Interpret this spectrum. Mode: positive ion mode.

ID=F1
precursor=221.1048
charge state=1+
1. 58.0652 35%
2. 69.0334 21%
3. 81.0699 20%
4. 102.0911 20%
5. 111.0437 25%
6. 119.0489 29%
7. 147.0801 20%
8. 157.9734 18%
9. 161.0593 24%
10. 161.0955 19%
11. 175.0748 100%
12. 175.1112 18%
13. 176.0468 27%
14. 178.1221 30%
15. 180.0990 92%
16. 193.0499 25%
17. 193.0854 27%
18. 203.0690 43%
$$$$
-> Mass differences fit C2H7N to 176.0468. Small ions: 102.0911 C5H12NO+, 81.0699 C6H9+, 69.0334 C4H5O+, 58.0652 C3H8N+. No confident formula. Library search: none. tR 109 s.

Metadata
Sample origin: Alternaria
Acquired on: Q Exactive
Sample: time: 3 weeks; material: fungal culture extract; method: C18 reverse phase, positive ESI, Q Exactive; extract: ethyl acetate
Project: Chemical and Genetic Fungal Diversity
Repository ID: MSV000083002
